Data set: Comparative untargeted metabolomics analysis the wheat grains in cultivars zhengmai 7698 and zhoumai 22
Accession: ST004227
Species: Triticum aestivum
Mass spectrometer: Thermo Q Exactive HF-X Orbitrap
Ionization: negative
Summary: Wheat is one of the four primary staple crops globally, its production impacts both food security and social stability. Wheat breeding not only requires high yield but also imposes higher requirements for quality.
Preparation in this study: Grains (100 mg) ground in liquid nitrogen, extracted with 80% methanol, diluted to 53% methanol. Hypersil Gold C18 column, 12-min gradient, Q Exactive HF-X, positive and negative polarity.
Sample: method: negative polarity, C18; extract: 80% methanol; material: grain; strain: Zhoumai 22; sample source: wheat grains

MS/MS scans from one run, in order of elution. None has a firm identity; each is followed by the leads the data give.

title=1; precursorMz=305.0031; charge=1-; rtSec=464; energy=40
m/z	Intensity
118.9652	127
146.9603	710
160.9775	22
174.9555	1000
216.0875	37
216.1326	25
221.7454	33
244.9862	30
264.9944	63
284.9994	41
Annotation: Likely inorganic or metal-containing ion. (p = 0.80) The spectrum may be mixed.

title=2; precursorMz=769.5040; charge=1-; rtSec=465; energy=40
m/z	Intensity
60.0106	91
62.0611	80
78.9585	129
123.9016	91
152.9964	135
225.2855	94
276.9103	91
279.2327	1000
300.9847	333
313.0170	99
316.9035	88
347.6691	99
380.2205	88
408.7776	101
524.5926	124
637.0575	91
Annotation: Ion formula probably C42H74O10P-.

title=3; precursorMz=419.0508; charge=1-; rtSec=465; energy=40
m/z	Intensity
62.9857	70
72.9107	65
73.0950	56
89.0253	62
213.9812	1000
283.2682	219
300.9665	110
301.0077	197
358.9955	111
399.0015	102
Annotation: Tentative formulas, best first: C12H21O12P2- (score 0.43, explains 45%). The spectrum may be mixed.

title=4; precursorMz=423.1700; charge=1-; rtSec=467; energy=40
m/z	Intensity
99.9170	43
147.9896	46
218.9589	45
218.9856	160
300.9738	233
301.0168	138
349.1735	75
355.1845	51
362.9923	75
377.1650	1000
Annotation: Tentative formulas, best first: C27H23N2O3- (score 0.15, explains 27%). The spectrum may be mixed.

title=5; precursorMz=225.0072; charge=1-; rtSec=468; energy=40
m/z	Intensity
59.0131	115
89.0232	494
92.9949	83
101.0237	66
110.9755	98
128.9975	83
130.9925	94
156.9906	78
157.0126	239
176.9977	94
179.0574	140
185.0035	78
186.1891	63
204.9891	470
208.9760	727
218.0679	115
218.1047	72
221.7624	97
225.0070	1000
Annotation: Unassigned. The spectrum may be mixed.

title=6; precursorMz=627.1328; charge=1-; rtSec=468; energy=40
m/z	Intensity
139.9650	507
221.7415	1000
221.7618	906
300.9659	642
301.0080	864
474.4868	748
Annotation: Likely inorganic or metal-containing ion. (p = 0.65)

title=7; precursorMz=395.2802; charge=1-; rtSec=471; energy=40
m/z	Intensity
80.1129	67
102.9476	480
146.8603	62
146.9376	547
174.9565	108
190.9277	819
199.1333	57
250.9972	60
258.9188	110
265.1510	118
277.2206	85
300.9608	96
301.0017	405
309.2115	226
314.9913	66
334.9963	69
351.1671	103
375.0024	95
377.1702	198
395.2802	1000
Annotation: Ion formula probably C23H39O5-. Much of the strong signal is not assigned to this ion. The spectrum may be mixed.

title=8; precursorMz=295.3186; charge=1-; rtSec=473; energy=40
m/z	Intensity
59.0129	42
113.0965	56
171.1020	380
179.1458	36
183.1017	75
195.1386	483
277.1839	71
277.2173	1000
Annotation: No annotation. The spectrum may be mixed.

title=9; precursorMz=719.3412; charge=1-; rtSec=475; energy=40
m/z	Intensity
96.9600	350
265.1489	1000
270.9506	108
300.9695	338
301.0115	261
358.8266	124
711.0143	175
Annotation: Tentative formulas, best first: C37H55N2O8S2- (score 0.34, explains 80%).

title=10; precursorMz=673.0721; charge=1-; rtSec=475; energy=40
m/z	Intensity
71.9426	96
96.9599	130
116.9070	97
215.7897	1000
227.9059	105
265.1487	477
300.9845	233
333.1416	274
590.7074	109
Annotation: Likely inorganic or metal-containing ion. (p = 0.65)

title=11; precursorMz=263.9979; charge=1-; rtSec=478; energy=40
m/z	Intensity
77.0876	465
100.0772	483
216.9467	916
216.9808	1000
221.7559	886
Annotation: Likely inorganic or metal-containing ion. (p = 0.65)

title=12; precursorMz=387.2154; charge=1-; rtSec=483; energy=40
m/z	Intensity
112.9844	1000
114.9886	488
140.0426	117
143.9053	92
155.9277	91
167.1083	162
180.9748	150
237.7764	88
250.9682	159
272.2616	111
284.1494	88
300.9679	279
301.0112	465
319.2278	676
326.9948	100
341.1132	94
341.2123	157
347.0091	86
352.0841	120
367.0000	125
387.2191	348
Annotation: Ion formula probably C21H32NaO5-. This ion alone may not settle the call. The spectrum may be mixed.

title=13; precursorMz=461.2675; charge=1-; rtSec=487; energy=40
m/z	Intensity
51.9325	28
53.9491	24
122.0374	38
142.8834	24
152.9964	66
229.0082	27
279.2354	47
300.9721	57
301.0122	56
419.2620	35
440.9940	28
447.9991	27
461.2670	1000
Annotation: Ion formula probably C23H42O7P-.

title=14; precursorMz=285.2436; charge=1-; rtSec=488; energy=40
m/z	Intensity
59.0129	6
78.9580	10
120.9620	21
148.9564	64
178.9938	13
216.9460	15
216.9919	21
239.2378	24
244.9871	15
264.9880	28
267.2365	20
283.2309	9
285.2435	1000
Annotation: Losses from the precursor: CH2O2 to 239.2378.

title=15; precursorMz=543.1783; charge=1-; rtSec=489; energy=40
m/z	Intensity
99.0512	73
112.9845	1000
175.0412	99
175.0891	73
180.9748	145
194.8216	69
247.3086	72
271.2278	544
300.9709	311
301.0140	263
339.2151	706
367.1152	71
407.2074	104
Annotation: No confident match or formula.

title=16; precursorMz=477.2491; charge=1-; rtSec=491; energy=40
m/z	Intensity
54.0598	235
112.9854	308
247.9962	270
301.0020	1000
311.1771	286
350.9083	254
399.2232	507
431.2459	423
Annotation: Ion formula probably C26H37O8-. Much of the strong signal is not assigned to this ion.

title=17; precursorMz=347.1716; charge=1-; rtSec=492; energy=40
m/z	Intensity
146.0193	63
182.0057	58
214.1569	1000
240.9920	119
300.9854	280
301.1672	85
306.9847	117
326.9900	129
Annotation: Tentative formulas, best first: C16H27O8- (score 0.44, explains 37%).

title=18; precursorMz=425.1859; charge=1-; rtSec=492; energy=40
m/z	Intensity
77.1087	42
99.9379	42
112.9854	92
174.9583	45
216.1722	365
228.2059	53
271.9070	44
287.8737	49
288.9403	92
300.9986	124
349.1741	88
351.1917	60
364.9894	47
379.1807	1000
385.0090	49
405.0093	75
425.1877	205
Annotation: Tentative formulas, best first: C27H25N2O3- (score 0.09, explains 31%).

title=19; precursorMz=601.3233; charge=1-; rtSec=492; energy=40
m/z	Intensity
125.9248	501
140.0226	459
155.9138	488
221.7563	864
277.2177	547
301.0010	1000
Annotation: Ion formula probably C30H49O12-. A better scan would help confirm this. Much of the strong signal is not assigned to this ion.

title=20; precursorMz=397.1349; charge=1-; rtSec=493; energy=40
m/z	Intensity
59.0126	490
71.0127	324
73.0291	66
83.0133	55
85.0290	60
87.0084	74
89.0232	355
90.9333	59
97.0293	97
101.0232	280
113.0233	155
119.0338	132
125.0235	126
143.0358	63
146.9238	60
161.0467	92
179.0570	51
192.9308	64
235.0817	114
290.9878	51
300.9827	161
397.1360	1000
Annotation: Losses from the precursor: C6H10O5 to 235.0817, C12H20O10 to 73.0291.

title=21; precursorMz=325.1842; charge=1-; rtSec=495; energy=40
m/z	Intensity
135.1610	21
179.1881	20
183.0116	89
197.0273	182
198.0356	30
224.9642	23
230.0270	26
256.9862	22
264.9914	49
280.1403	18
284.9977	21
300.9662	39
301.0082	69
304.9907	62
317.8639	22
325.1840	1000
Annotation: Likely formula C18H30O3S ([M-H]-, ion C18H29O3S-).

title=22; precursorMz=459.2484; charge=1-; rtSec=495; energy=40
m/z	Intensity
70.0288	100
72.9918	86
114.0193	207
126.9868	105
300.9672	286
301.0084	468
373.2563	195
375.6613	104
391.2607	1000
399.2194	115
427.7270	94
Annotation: Ion formula probably C23H36N2NaO6-. This ion alone may not settle the call.
